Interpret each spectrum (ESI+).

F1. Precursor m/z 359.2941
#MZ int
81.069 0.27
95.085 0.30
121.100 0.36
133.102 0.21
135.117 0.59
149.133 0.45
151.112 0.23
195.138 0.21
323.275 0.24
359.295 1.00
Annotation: Low-mass fragments fit 121.100 C9H13+, 95.085 C7H11+. Eluted at 5.2 min.

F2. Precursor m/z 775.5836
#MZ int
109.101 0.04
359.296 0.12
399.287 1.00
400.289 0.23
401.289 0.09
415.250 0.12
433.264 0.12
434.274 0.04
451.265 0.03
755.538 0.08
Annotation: The ion is C48H80NaO6+. This scan alone may not settle the call. (p = 0.97). Eluted at 5.2 min.

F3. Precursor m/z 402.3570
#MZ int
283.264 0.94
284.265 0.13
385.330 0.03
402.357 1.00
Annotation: The ion is C23H48NO4+. This scan alone may not settle the call. Eluted at 5.2 min.

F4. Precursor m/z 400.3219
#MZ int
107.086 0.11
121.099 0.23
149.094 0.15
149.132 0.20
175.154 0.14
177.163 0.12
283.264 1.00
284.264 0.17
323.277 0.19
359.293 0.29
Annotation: The ion is C26H42NO2+. This scan alone may not settle the call. Eluted at 5.3 min.

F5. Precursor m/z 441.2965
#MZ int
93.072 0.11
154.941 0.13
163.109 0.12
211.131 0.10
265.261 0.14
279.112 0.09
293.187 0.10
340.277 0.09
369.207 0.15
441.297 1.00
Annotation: The ion is C26H42NaO4+. This ion alone may not settle the call. Eluted at 5.3 min.

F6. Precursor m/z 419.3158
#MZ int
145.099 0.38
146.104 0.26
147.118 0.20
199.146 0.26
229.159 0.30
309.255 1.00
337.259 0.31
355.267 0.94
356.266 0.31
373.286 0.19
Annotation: The ion is C26H43O4+. Much of the strong signal is not assigned to this ion. Eluted at 5.3 min.

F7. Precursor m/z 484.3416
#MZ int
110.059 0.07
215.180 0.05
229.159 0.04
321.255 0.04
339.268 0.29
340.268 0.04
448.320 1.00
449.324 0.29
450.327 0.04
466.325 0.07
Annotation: Tentative composition C30H46NO4+. This scan alone may not settle the call. (p = 0.79). Eluted at 5.0 min.
Peak formulas, by exact mass: m/z 448.320 C30H42NO2+ (2 H2O lost) | m/z 339.268 C24H35O+ (C6H11NO3 lost) | m/z 321.255 C24H33+ (C6H13NO4 lost)

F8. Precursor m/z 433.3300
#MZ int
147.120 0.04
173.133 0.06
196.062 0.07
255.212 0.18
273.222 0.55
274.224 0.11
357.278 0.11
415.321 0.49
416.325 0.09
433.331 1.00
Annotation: The ion is C27H45O4+. This scan alone may not settle the call. Eluted at 5.3 min.

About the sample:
Source: Homo sapiens
Acquired on: maXis
This injection: method: reverse phase C18, ESI positive, maXis II; material: feces; clinical group: healthy; extract: methanol-water (1:1)
Study: twin study
Keywords: fecal, NAFLD, twins
MassIVE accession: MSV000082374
